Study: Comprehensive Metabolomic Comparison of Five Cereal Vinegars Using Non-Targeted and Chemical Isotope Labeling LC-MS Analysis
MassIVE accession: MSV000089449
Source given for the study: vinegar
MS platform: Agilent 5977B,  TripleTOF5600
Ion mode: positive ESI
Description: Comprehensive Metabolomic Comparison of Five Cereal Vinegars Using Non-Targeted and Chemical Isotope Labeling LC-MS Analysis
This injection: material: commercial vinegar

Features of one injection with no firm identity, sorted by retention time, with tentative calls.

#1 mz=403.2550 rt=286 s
385.2504 17
385.1611 17
296.2047 37
233.1528 49 C15H21O2+ (C3H14N4O4 lost)
215.1399 48 C10H19N2O3+ (C8H16N2O3 lost)
203.1491 20 C8H19N4O2+
203.1363 45
201.1196 40
187.1472 34 C14H19+
183.1136 33 C9H15N2O2+
180.0861 21 C6H14NO5+
173.1264 16
171.1115 31
171.0904 20 C11H11N2+
152.0785 25
144.0810 70 C10H10N+
143.1178 41 C7H15N2O+
132.0984 18
128.1067 21 C7H14NO+
110.0718 18 C5H8N3+
86.0971 100 C5H12N+
72.0834 46
Annotation: Best ion formula, uncertain: C18H35N4O6+. This ion alone may not settle the call.

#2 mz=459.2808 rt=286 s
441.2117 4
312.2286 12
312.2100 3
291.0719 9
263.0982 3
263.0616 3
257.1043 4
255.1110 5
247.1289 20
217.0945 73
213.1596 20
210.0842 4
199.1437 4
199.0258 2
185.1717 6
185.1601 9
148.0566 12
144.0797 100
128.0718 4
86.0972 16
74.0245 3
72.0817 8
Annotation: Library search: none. Formula: undetermined. By mass alone: 86.0972 C5H12N+, 72.0817 C4H10N+.

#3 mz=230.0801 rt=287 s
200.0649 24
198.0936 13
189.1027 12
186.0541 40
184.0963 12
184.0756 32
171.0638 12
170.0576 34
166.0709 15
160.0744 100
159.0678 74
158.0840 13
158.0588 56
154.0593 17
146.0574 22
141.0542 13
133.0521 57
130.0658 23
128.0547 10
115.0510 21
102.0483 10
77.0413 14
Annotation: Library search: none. Formula: undetermined. Precursor loses CH2O2 to 184.0756. By mass alone: 130.0658 C9H8N+.

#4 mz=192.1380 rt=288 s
192.1372 100 precursor
190.1190 6
177.1152 57
176.1065 98 C11H14NO+ (CH4 lost)
164.0997 6
164.0645 4
162.0915 23 C10H12NO+ (C2H6 lost)
162.0844 6
162.0506 10
161.0818 13
160.0771 24
150.0843 4
148.0768 7 C9H10NO+ (C3H8 lost)
147.0661 36
146.0604 5
134.0961 19 C9H12N+ (C3H6O lost)
131.0671 18
117.0549 6
91.0552 8 C7H7+ (C5H11NO lost)
77.0389 8 C6H5+ (C6H13NO lost)
70.0683 4
56.9447 4
Annotation: C12H18NO+; most likely C12H17NO as [M+H]+. No structure assigned. This scan alone may not settle the call.

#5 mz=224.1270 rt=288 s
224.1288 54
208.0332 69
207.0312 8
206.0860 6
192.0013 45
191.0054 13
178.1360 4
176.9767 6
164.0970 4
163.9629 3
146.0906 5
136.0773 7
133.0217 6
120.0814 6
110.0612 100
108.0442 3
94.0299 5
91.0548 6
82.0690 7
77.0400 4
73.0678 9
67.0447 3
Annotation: Best ion formula, uncertain: C12H18NO3+. This scan alone may not settle the call.

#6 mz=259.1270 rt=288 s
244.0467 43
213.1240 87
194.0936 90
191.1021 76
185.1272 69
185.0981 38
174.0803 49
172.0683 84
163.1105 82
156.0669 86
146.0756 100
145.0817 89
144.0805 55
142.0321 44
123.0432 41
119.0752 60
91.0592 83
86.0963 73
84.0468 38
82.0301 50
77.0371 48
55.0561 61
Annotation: Best ion formula, uncertain: C14H16N3O2+. The selected precursor is its M+1 isotope peak.

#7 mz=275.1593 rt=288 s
260.1273 12
229.1291 7
229.0856 8
216.0860 9 C9H14NO5+ (C3H9N lost)
201.0982 10
189.1123 13 C9H17O4+ (C3H6N2O lost)
187.0887 11
185.0712 8
184.0731 18
170.0781 8
158.0529 7
157.0743 7
156.0760 13
130.0849 22
130.0634 21
129.0654 11 C5H9N2O2+ (C7H14O3 lost)
128.1067 49 C7H14NO+ (C5H9NO4 lost)
120.0663 8 C4H10NO3+ (C8H13NO2 lost)
116.0493 7 C8H6N+ (C4H17NO5 lost)
86.0977 100 C5H12N+ (C7H11NO5 lost)
84.0820 18 C5H10N+ (C7H13NO5 lost)
74.0627 7
Annotation: Best ion formula, uncertain: C12H23N2O5+. This scan alone may not settle the call.

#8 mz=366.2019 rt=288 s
366.1994 78 precursor
348.1964 12
269.1192 11 C17H17O3+ (CH11N3O2 lost)
263.1696 14
261.1704 8 C13H25O5+ (C5H3N3 lost)
253.1157 19
249.1405 11 C17H17N2+ (CH11NO5 lost)
235.1074 8 C12H15N2O3+ (C6H13NO2 lost)
233.1664 33 C14H21N2O+ (C4H7NO4 lost)
185.1277 19 C9H17N2O2+ (C9H11NO3 lost)
182.0800 15 C9H12NO3+ (C9H16N2O2 lost)
168.1450 7
165.0514 24 C4H9N2O5+
157.1329 86 C8H17N2O+
147.0484 9
136.0728 19
136.0418 9
120.0815 69 C8H10N+
96.0448 12 C5H6NO+
86.0971 100 C5H12N+
72.0857 14
69.0718 13
Annotation: Tentatively Ala-Ile-Tyr, CCC(C)C(NC(=O)C(C)N)C(=O)NC(Cc1ccc(O)cc1)C(=O)O or a related isomer (C18H27N3O5, [M+H]+).
Structure candidates for C18H27N3O5 [M+H]+, most likely first: Ile-Ala-Tyr, CCC(C)C(N)C(=O)NC(C)C(=O)NC(Cc1ccc(O)cc1)C(=O)O, p=0.17 | Ala-Ile-Tyr, CCC(C)C(NC(=O)C(C)N)C(=O)NC(Cc1ccc(O)cc1)C(=O)O, p=0.10 | Leu-Ala-Tyr, CC(C)CC(N)C(=O)NC(C)C(=O)NC(Cc1ccc(O)cc1)C(=O)O, p=0.06 | none of these, p=0.67

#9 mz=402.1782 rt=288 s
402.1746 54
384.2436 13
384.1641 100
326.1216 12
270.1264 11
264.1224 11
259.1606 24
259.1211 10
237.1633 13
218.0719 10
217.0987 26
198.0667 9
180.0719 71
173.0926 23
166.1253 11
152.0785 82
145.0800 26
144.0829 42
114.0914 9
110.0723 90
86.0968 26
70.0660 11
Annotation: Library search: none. Formula: undetermined. By mass alone: 86.0968 C5H12N+, 70.0660 C4H8N+.

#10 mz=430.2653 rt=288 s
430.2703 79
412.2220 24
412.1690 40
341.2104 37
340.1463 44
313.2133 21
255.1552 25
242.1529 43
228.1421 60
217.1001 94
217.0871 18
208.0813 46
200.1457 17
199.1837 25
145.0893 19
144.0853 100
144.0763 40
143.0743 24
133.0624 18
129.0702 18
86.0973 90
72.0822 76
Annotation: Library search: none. Formula: undetermined. By mass alone: 129.0702 C10H9+, 86.0973 C5H12N+.

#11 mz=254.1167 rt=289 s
254.1181 100 precursor
236.1273 2
236.1082 7 C16H14NO+ (H2O lost)
210.1293 2
209.1201 26
208.1116 70 C15H14N+ (CH2O2 lost)
208.0703 2
207.1104 6
206.0948 5
204.0868 2
195.0978 3
194.0978 11 C14H12N+ (C2H4O2 lost)
193.0860 24
192.0776 8
180.0831 2
178.0801 2
170.0958 4 C12H12N+ (C4H4O2 lost)
167.0747 3
165.0733 3
153.0688 4 C12H9+ (C4H7NO2 lost)
152.0624 4
128.0604 2
Annotation: C16H16NO2+; most likely C16H15NO2 as [M+H]+. No structure assigned.

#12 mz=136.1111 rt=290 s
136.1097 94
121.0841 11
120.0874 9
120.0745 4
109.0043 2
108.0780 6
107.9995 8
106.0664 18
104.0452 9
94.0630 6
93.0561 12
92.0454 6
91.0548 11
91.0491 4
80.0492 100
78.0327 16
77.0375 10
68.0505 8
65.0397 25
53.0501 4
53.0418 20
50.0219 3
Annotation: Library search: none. Ranked ion formulas (unconfirmed): C9H14N+, score 0.56. If right, neutral C9H13N, [M+H]+. Assuming C9H14N+: fragment formulas: 106.0664 C7H8N+, 91.0548 C7H7+, 80.0492 C5H6N+, 78.0327 C5H4N+, 77.0375 C6H5+, 68.0505 C4H6N+, 65.0397 C5H5+. Precursor loses C4H8 to 80.0492, C3H9N to 77.0375.

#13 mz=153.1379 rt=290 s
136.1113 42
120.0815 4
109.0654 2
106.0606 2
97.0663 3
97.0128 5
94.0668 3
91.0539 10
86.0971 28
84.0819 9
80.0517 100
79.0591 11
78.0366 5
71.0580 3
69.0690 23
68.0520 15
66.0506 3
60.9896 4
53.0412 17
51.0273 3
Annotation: Best ion formula, uncertain: C9H17N2+. The call may need more than this one scan. Some main peaks are unassigned, so the spectrum may be mixed.

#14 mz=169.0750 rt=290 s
169.0753 100 precursor
167.0613 4
151.0401 1
142.0654 8 C10H8N+ (HCN lost)
141.0569 7
140.0492 10 C10H6N+ (CH3N lost)
123.0445 1
116.0487 1
115.0555 41 C9H7+ (C2H2N2 lost)
114.0434 3
113.0383 2 C9H5+ (C2H4N2 lost)
95.0137 6
93.0352 2
90.0467 1
89.0388 7 C7H5+ (C4H4N2 lost)
77.0402 1
65.0414 5
63.0261 2
Annotation: [M+H]+ of C11H8N2; probably 5-Carboline, c1ccc2c(c1)[nH]c1ccncc12 or a near isomer.
Structure candidates for C11H8N2 [M+H]+, most likely first: Norharman, c1ccc2c(c1)[nH]c1cnccc12, p=0.30 | 5-Carboline, c1ccc2c(c1)[nH]c1ccncc12, p=0.05 | none of these, p=0.65

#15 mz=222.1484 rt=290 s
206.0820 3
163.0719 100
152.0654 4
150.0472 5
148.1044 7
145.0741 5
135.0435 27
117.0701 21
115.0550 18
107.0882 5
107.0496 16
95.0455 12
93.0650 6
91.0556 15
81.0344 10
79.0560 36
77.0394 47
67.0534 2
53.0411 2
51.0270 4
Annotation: Best ion formula, uncertain: C13H20NO2+. The call may need more than this one scan.

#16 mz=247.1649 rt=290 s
203.0854 4
183.0685 4
174.1238 3
172.9980 5
157.0497 3
156.0802 8
155.0632 4
144.0839 3
144.0636 3
143.0752 4
134.0789 32
129.0742 3
116.0733 17
115.0481 4
86.0978 100 C5H12N+ (C6H11NO4 lost)
69.0702 3
60.0476 31
Annotation: Best ion formula, uncertain: C11H23N2O4+. This scan alone may not settle the call.

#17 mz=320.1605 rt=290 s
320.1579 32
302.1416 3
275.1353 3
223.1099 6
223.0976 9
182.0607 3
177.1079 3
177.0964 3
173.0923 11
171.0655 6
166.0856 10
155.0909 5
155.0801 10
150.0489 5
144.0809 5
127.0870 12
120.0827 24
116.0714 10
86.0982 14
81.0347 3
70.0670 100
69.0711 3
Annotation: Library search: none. Formula: undetermined. By mass alone: 144.0809 C10H10N+, 116.0714 C5H10NO2+.

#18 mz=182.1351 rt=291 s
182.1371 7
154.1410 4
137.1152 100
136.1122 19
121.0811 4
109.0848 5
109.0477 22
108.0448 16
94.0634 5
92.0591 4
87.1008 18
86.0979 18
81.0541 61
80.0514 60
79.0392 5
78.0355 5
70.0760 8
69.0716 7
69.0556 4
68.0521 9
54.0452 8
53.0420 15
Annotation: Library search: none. Formula: undetermined. Precursor loses CH3NO to 137.1152.

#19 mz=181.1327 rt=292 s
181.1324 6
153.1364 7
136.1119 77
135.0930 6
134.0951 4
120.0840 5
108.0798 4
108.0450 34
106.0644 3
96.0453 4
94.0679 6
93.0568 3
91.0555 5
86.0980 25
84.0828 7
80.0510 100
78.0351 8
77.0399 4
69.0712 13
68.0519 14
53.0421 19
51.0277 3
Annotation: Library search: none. Formula: undetermined. Precursor loses CH3NO to 136.1119. By mass alone: 136.1119 C9H14N+, 69.0712 C5H9+.

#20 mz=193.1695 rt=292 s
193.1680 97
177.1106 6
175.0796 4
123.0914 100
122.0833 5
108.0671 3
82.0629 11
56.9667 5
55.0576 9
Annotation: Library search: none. Ranked ion formulas (unconfirmed): C12H21N2+, score 0.63. If right, neutral C12H20N2, [M+H]+. By mass alone: 123.0914 C7H11N2+.

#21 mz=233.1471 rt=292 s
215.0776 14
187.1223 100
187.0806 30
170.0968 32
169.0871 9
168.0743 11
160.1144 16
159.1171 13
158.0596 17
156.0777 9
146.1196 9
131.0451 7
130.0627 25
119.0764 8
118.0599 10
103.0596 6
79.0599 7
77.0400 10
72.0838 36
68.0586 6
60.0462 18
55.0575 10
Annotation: Ion formula C10H21N2O4+; adduct and structure open. This scan alone may not settle the call. Some main peaks are unassigned, so the spectrum may be mixed.

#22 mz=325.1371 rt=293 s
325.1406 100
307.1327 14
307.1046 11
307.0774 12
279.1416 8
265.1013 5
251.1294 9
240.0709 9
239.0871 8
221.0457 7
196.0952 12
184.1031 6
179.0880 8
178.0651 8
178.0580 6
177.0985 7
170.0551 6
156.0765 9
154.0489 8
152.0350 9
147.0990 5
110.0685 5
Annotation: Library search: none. Formula: undetermined. Precursor loses C5H7NO3 to 196.0952.
